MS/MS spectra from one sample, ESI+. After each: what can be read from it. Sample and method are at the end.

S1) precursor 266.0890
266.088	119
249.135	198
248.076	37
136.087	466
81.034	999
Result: Ion formula probably C10H12N5O4+. Another ion of the same compound would help confirm this. (p = 0.71). Retention 2.2 min.
Assigned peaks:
81.034 C5H5O+
136.087 C7H10N3+
266.088 precursor

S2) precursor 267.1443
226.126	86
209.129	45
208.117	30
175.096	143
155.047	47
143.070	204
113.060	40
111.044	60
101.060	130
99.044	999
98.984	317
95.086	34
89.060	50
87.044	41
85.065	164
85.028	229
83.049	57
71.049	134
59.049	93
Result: Ion C11H23O7+, likely [M+H]+ of C11H22O7; structure open. (p = 0.78). Retention 1.5 min.
Assigned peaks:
59.049 C3H7O+
71.049 C4H7O+
83.049 C5H7O+
85.028 C4H5O2+
85.065 C5H9O+
87.044 C4H7O2+
89.060 C4H9O2+
99.044 C5H7O2+
101.060 C5H9O2+
111.044 C6H7O2+
143.070 C7H11O3+
175.096 C8H15O4+ (C3H8O3 lost)

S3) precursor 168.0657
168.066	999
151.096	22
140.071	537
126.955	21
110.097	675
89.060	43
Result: Ion formula probably C8H10NO3+. Retention 1.4 min.

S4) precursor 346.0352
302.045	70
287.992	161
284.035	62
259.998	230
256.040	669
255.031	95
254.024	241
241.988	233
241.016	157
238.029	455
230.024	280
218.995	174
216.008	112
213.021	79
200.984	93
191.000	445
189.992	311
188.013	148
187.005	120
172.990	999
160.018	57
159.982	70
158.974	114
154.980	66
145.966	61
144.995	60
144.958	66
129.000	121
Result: Likely iron adduct ion: FeC12H18O8+. (p = 0.84). Retention 2.0 min.

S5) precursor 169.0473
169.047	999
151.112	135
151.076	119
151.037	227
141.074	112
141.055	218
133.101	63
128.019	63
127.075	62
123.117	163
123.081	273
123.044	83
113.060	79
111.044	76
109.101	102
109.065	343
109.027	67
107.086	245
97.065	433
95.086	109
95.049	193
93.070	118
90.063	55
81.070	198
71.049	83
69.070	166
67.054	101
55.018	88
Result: Ion formula probably C6H10NaO4+. This spectrum alone may not be enough to confirm it. Retention 2.0 min.

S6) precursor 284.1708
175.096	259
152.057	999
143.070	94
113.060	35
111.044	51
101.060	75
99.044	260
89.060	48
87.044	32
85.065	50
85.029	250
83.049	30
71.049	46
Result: Ion formula probably C11H26NO7+. Another ion of the same compound would help confirm this. Retention 1.5 min.

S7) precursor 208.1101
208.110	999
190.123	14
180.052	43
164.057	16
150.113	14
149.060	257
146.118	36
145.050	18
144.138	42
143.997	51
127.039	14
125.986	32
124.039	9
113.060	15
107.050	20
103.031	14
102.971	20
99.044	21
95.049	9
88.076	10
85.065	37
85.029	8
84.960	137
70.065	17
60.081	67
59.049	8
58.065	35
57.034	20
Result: Small ions: 113.060 C6H9O2+, 107.050 C7H7O+, 99.044 C5H7O2+, 70.065 C4H8N+, 60.081 C3H10N+, 58.065 C3H8N+, 57.034 C3H5O+. No confident formula. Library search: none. Retention 1.3 min.

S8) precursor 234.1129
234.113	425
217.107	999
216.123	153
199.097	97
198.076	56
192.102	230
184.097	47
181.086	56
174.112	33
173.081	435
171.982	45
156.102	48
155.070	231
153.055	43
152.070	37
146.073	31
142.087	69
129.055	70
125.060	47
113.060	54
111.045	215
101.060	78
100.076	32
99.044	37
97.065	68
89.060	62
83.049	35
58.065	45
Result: Ion formula probably C13H16NO3+. A better scan would help confirm this. Some main peaks are unassigned, so the spectrum may be mixed. Retention 2.2 min.

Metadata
Organism listed for the study: Cyanobacteria
Mass spectrometer: Q Exactive
Preparation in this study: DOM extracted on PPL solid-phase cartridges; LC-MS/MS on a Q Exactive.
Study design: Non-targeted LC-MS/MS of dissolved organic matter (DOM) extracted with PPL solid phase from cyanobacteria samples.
Material: dissolved organic matter PPL extract
Extract: PPL solid phase extraction
Data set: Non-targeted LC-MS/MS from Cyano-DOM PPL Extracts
